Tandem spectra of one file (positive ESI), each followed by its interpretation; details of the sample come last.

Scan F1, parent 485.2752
111.044  415 = C6H7O2+, 135.116  334, 137.060  5898 = C8H9O2+, 138.063  539, 141.054  1029 = C7H9O3+, 147.117  312, 175.112  362, 203.180  375, 231.173  884 = C16H23O+, 249.185  387, 277.181  8544 = C17H25O3+, 278.184  1586, 295.189  561 = C17H27O4+ loss of C8H14O5, 351.215  496 = C20H31O5+ loss of C5H10O4, 435.238  9999 = C24H35O7+ loss of CH6O2, 436.240  2529, 437.245  463, 467.263  1056 = C25H39O8+ loss of H2O
Assignment: Best ion formula, uncertain: C25H41O9+. This ion alone may not settle the call. Estimated probability 0.82. RT = 254 s

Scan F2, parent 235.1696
107.051  91, 123.045  119 = C7H7O2+ loss of C8H16, 135.077  129, 146.071  139, 161.094  133, 163.077  97, 179.107  2302 = C11H15O2+ loss of C4H8, 180.111  172, 219.134  208, 235.170  9999 = precursor
Assignment: Ion C15H23O2+, likely [M+H]+ of C15H22O2; structure open. Class: Benzene and substituted derivatives. A better scan would help confirm this. Estimated probability 0.92. RT = 317 s

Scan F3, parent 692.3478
114.091  3850 = C6H12NO+, 115.095  436, 142.086  7114 = C7H12NO2+, 143.091  844, 168.102  889 = C9H14NO2+, 216.102  1765 = C13H14NO2+, 242.139  6547, 243.142  651, 327.191  9999, 328.193  2671, 329.200  812, 367.179  296, 488.275  8232, 489.281  2514, 490.282  350, 689.264  638, 690.268  524, 692.345  1739 = precursor
Assignment: Ion C37H50N5O6S+, likely [M+H]+ of C37H49N5O6S; structure open. This ion alone may not settle the call. Estimated probability 0.72. RT = 286 s

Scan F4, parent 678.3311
114.091  1164 = C6H12NO+, 134.095  1190, 142.087  2234 = C7H12NO2+, 188.051  850, 242.137  5805, 243.144  524 = C10H19N4O3+, 244.143  378, 285.179  1104, 286.183  367, 313.176  995 = C15H25N2O5+, 314.181  385, 366.160  894, 367.162  550, 474.260  9999, 475.262  2264, 476.269  468, 676.294  355, 678.328  584 = precursor
Assignment: Ion C36H48N5O6S+, likely [M+H]+ of C36H47N5O6S; structure open. Estimated probability 0.85. RT = 272 s

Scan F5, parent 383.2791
121.065  1473 = C8H9O+, 133.086  643, 147.078  298, 165.091  1722 = C10H13O2+, 177.112  576, 183.102  250, 209.117  637 = C12H17O3+ loss of C10H22O2, 227.127  451 = C12H19O4+ loss of C10H20O, 233.190  426 = C16H25O+ loss of C6H14O4, 271.155  9999 = C14H23O5+ loss of C8H16, 272.158  1269, 273.158  220, 277.218  565, 383.281  428 = precursor
Assignment: Tentatively Triton X-45(n=4), CC(C)(C)CC(C)(C)c1ccc(OCCOCCOCCOCCO)cc1 (C22H38O5, [M+H]+). Class: Benzene and substituted derivatives. Estimated probability 0.70. RT = 332 s.
Chance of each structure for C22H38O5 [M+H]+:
  Triton X-45(n=4), CC(C)(C)CC(C)(C)c1ccc(OCCOCCOCCOCCO)cc1: 70%
  CCCCCC(C)(C)c1ccc(OCCOCCOCCOCCO)cc1: 4%
  not listed: 26%

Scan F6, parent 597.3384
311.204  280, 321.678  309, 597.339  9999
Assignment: Best ion formula, uncertain: C30H54KO9+. This ion alone may not settle the call. RT = 326 s

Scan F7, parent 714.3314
140.107  90 = C8H14NO+, 164.105  219 = C8H15NNaO+, 168.102  348 = C9H14NO2+, 182.079  366 = C7H13NNaO3+, 246.159  117, 282.131  89, 295.162  125, 381.133  87, 388.146  93, 465.194  76, 482.263  568, 483.264  155, 555.241  1189, 556.244  382, 557.242  88, 573.251  112, 629.330  161, 714.331  9999 = precursor
Assignment: Ion C37H49N5NaO6S+, likely [M+Na]+ of C37H49N5O6S; structure open. A better scan would help confirm this. Estimated probability 0.72. RT = 244 s

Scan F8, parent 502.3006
111.044  376, 137.060  3332 = C8H9O2+, 138.063  349, 141.054  469 = C7H9O3+, 147.116  247, 161.096  364, 175.110  339, 203.180  523 = C15H23+, 213.162  371, 231.174  576 = C16H23O+, 249.183  377, 277.179  3540 = C17H25O3+, 278.182  437, 435.238  9999 = C24H35O7+ loss of CH9NO2, 436.241  1797, 437.243  431, 453.246  241, 467.262  572 = C25H39O8+ loss of H2O + NH3
Assignment: Ion C25H44NO9+, likely [M+NH4]+ of C25H40O9; structure open. Estimated probability 0.76. RT = 256 s

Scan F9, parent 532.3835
121.064  1207 = C8H9O+, 133.086  1926, 147.081  697 = C10H11O+, 165.089  610, 177.112  1083, 209.120  875, 221.137  537, 233.190  1931 = C16H25O+, 234.193  710, 277.215  1512 = C18H29O2+, 315.181  621 = C16H27O6+, 321.241  624, 403.232  2900 = C20H35O8+ loss of C8H19N, 404.234  986, 515.357  9623 = C28H51O8+ loss of NH3, 516.360  3244, 517.364  821, 532.385  9999 = precursor
Assignment: Likely CC(C)(C)CC(C)(C)c1ccc(OCCOCCOCCOCCOCCOCCOCCO)cc1 (C28H50O8, [M+NH4]+). Class: Benzene and substituted derivatives. Estimated probability 0.74. RT = 326 s.
Chance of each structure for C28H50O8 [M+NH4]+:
  CC(C)(C)CC(C)(C)c1ccc(OCCOCCOCCOCCOCCOCCOCCO)cc1: 74%
  CCCCCC(C)(C)c1ccc(OCCOCCOCCOCCOCCOCCOCCO)cc1: 4%
  not listed: 22%

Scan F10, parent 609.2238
99.026  1129 = C5H7S+, 107.049  2820 = C7H7O+, 141.037  1260 = C7H9OS+, 183.003  1067, 198.015  3169, 200.013  1075 = C6H6N3O3S+, 297.083  7475, 298.085  1143, 325.084  1286, 335.123  2012, 343.089  7602 = C13H19N4O3S2+, 345.085  2239, 437.112  3298 = C19H25N4O2S3+ loss of C9H16O3, 465.106  2395 = C20H25N4O3S3+ loss of C8H16O2, 483.118  9184 = C20H27N4O4S3+ loss of C8H14O, 484.120  2184, 485.113  1683, 609.223  9999 = precursor
Assignment: [M+H]+ of C28H40N4O5S3; a weak lead is CCCCCCCC(=O)SCCC=CC1CC(=O)NCc2nc(cs2)C2=NC(CS2)C(=O)NC(C(C)C)C(=O)O1 or something close to it. Class: Peptidomimetics. Estimated probability 0.51. RT = 364 s.
Chance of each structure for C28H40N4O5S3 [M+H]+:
  CCCCCCCC(=O)SCCC=CC1CC(=O)NCc2nc(cs2)C2=NC(CS2)C(=O)NC(C(C)C)C(=O)O1: 31%
  CCCCCCCC(=O)SCC=CC1CC(=O)NCc2nc(cs2)C2=NC(C)(CS2)C(=O)NC(C(C)C)C(=O)O1: 5%
  not listed: 64%

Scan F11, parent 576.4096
121.065  641 = C8H9O+, 133.086  818 = C6H13O3+, 147.082  717, 149.096  321 = C10H13O+, 165.089  897, 177.111  821 = C8H17O4+, 233.189  1756 = C16H25O+, 234.191  430, 265.164  378 = C12H25O6+, 277.215  677 = C18H29O2+, 278.218  344, 321.243  695, 447.256  1019 = C22H39O9+ loss of C8H19N, 447.322  263, 448.258  335, 559.385  4506 = C30H55O9+ loss of NH3, 560.388  1578, 576.411  9999
Assignment: Likely Anapoe-X-114, CC(C)(C)CC(C)(C)c1ccc(OCCOCCOCCOCCOCCOCCOCCOCCO)cc1 (C30H54O9, [M+NH4]+). Class: Benzene and substituted derivatives. Estimated probability 0.73. RT = 325 s.
Chance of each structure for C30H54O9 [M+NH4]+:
  Anapoe-X-114, CC(C)(C)CC(C)(C)c1ccc(OCCOCCOCCOCCOCCOCCOCCOCCO)cc1: 73%
  CCCCCCCCc1ccc(OCCOCCOCCOCCOCCOCCOCCOCCO)cc1: 4%
  not listed: 23%

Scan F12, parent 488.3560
121.065  1193 = C8H9O+, 133.086  787, 147.081  391, 165.091  351, 177.112  911, 209.116  286, 221.137  248, 233.188  1732 = C16H25O+, 234.193  419, 277.215  1341, 321.244  373, 359.206  6108 = C18H31O7+ loss of C8H19N, 360.210  1282, 361.212  267, 471.332  9999 = C26H47O7+ loss of NH3, 472.335  3589, 473.336  734, 488.356  5273 = precursor
Assignment: Likely CC(C)(C)CC(C)(C)c1ccc(OCCOCCOCCOCCOCCOCCO)cc1 (C26H46O7, [M+NH4]+). Class: Benzene and substituted derivatives. Estimated probability 0.75. RT = 328 s.
Chance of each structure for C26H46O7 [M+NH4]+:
  CC(C)(C)CC(C)(C)c1ccc(OCCOCCOCCOCCOCCOCCO)cc1: 75%
  not listed: 25%

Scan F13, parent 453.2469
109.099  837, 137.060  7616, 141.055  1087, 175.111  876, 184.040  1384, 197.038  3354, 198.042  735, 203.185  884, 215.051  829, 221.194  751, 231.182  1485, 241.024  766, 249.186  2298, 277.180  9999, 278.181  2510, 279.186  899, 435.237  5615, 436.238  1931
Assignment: Losses from the precursor: H2O to 435.237. Low-mass fragments fit 141.055 C7H9O3+. RT = 254 s

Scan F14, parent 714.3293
140.111  136, 164.106  102, 166.081  94, 168.101  325, 182.080  156, 208.092  164 = C6H14N3O5+, 215.113  119 = C8H15N4O3+, 246.159  285, 267.051  114, 295.162  171, 321.180  119, 323.171  235, 482.262  491, 555.237  919, 556.246  423, 557.239  190, 629.340  128, 714.330  9999 = precursor
Assignment: Ion C37H49N5NaO6S+, likely [M+Na]+ of C37H49N5O6S; structure open. A better scan would help confirm this. Estimated probability 0.72. RT = 286 s

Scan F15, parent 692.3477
114.091  1714 = C6H12NO+, 142.086  4921 = C7H12NO2+, 143.089  572, 168.101  422 = C9H14NO2+, 216.102  965 = C13H14NO2+, 217.101  202, 242.138  3762, 243.141  490, 327.192  9999 = C16H27N2O5+, 328.194  2097, 329.198  290, 488.276  6005, 489.280  1439, 490.281  294, 692.350  492 = precursor
Assignment: Ion C37H50N5O6S+, likely [M+H]+ of C37H49N5O6S; structure open. This ion alone may not settle the call. Estimated probability 0.72. RT = 243 s

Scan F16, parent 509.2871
121.063  281, 233.190  265 = C16H25O+, 277.156  999 = C15H26KO2+, 449.287  254, 465.255  683, 509.288  9999 = precursor
Assignment: Tentatively CC(C)(C)CC(C)(C)c1ccc(OCCOCCOCCOCCOCCOCCO)cc1 (C26H46O7, [M+K]+). This ion alone may not settle the call. Estimated probability 0.53. RT = 331 s

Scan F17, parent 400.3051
103.057  320, 121.065  1379 = C8H9O+, 122.066  381, 133.085  320, 147.078  421, 165.090  804 = C10H13O2+, 177.112  418, 209.119  406 = C12H17O3+ loss of C10H25NO2, 233.186  320, 253.146  329, 271.154  9999 = C14H23O5+ loss of C8H19N, 272.157  1626, 277.214  621, 296.295  847 = C19H38NO+ loss of C3H4O4, 383.279  3423 = C22H39O5+ loss of NH3, 384.282  721, 385.288  472, 400.304  421 = precursor
Assignment: Tentatively Triton X-45(n=4), CC(C)(C)CC(C)(C)c1ccc(OCCOCCOCCOCCO)cc1 (C22H38O5, [M+NH4]+). Class: Benzene and substituted derivatives. Estimated probability 0.67. RT = 336 s.
Chance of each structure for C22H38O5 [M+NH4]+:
  Triton X-45(n=4), CC(C)(C)CC(C)(C)c1ccc(OCCOCCOCCOCCO)cc1: 67%
  CCCCCC(C)(C)c1ccc(OCCOCCOCCOCCO)cc1: 3%
  not listed: 30%

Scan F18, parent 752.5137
121.067  500, 133.082  522, 147.080  618 = C10H11O+, 149.095  942 = C10H13O+, 173.090  478, 177.109  522, 221.138  574 = C10H21O5+, 231.171  721, 233.043  471 = C12H9O5+, 233.190  2384 = C16H25O+, 234.195  1317, 259.216  751, 277.217  1111 = C18H29O2+, 277.252  868 = C19H33O+, 278.218  817, 735.492  1405 = C38H71O13+ loss of NH3, 736.509  589, 752.514  9999 = precursor
Assignment: [M+NH4]+ of C38H70O13; a weak lead is CC(C)(C)CC(C)(C)c1ccc(OCCOCCOCCOCCOCCOCCOCCOCCOCCOCCOCCOCCO)cc1 or something close to it. Estimated probability 0.50. RT = 319 s.
Chance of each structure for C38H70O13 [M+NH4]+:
  CC(C)(C)CC(C)(C)c1ccc(OCCOCCOCCOCCOCCOCCOCCOCCOCCOCCOCCOCCO)cc1: 42%
  CCCCCCCCc1ccc(OCCOCCOCCOCCOCCOCCOCCOCCOCCOCCOCCOCCO)cc1: 8%
  not listed: 50%

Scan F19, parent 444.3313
119.047  261, 121.066  1141 = C8H9O+, 133.086  500, 165.090  1016 = C10H13O2+, 166.093  272, 177.112  541, 209.117  986 = C12H17O3+, 210.119  379, 233.189  1021 = C16H25O+, 234.191  273, 277.216  812, 315.181  9999 = C16H27O6+ loss of C8H19N, 316.184  1699, 321.242  498, 427.306  8046 = C24H43O6+ loss of NH3, 428.307  2052, 429.309  382, 444.331  2047 = precursor
Assignment: Likely CC(C)(C)CC(C)(C)c1ccc(OCCOCCOCCOCCOCCO)cc1 (C24H42O6, [M+NH4]+). Class: Benzene and substituted derivatives. Estimated probability 0.75. RT = 330 s.
Chance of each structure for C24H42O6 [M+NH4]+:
  CC(C)(C)CC(C)(C)c1ccc(OCCOCCOCCOCCOCCO)cc1: 75%
  CCCCCC(C)(C)c1ccc(OCCOCCOCCOCCOCCO)cc1: 5%
  not listed: 20%

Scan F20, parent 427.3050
121.066  1714, 133.086  1313, 147.080  441 = C10H11O+, 165.091  1592 = C10H13O2+, 177.111  679, 191.108  273, 209.118  1110 = C12H17O3+, 221.132  340, 227.128  472 = C12H19O4+, 233.191  879 = C16H25O+ loss of C8H18O5, 253.143  266, 277.216  1431 = C18H29O2+ loss of C6H14O4, 278.219  429, 315.180  9999 = C16H27O6+ loss of C8H16, 316.182  1313, 317.185  222, 321.242  443 = C20H33O3+ loss of C4H10O3, 427.306  2130 = precursor
Assignment: Likely CC(C)(C)CC(C)(C)c1ccc(OCCOCCOCCOCCOCCO)cc1 (C24H42O6, [M+H]+). Class: Benzene and substituted derivatives. Estimated probability 0.73. RT = 329 s.
Chance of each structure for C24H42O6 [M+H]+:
  CC(C)(C)CC(C)(C)c1ccc(OCCOCCOCCOCCOCCO)cc1: 73%
  not listed: 27%

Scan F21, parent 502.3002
111.044  730 = C6H7O2+, 125.058  621, 135.078  453, 137.060  5454 = C8H9O2+, 138.063  967, 161.097  450 = C11H13O+, 203.177  473, 221.188  405, 231.174  730 = C16H23O+, 249.186  942 = C16H25O2+, 277.178  4216 = C17H25O3+, 278.184  762, 295.186  402, 435.237  9999 = C24H35O7+ loss of CH9NO2, 436.239  2541, 437.245  594, 453.246  644 = C24H37O8+ loss of CH7NO, 467.261  1276 = C25H39O8+ loss of H2O + NH3
Assignment: Ion C25H44NO9+, likely [M+NH4]+ of C25H40O9; structure open. Estimated probability 0.75. RT = 257 s

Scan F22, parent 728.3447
140.106  272, 178.118  453 = C6H16N3O3+, 196.128  394, 399.210  465, 473.194  430, 496.279  895, 497.282  493, 555.231  323, 569.256  1238, 570.259  516, 724.413  406, 728.343  9999 = precursor
Assignment: Best ion formula, uncertain: C41H47N5NaO6+. A better scan would help confirm this. Estimated probability 0.65. RT = 269 s

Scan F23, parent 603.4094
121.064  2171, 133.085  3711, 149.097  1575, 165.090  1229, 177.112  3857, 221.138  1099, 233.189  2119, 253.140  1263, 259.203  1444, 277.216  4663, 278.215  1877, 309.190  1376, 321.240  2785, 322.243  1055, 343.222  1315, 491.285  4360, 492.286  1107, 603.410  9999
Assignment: Low-mass fragments fit 149.097 C10H13O+. RT = 324 s

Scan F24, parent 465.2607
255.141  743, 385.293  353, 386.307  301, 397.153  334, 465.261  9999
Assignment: Composition C24H42KO6+; not identified further. This ion alone may not settle the call. RT = 334 s

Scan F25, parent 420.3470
124.112  1116 = C8H14N+, 147.116  491 = C11H15+, 150.129  428, 151.134  519, 164.143  474 = C11H18N+, 166.158  405 = C11H20N+, 182.153  1692 = C11H20NO+, 276.230  1350 = C18H30NO+ loss of C8H16O2, 277.235  550, 294.241  781 = C18H32NO2+ loss of C8H14O, 358.218  443, 360.289  562 = C23H38NO2+ loss of C3H8O, 361.296  316 = C23H39NO2+•, 384.327  1672 = C26H42NO+ loss of 2 H2O, 385.330  506, 402.333  2025, 403.341  725, 420.346  9999 = precursor
Assignment: Ion C26H46NO3+, likely [M+H]+ of C26H45NO3; structure open. Estimated probability 0.80. RT = 246 s

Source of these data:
Sample origin: Cyanobacteria
Acquired on: maXis
Study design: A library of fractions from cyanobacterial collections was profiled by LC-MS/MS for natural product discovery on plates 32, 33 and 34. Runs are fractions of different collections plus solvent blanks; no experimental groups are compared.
Project: Cyanobacteria Plate 32 33 34
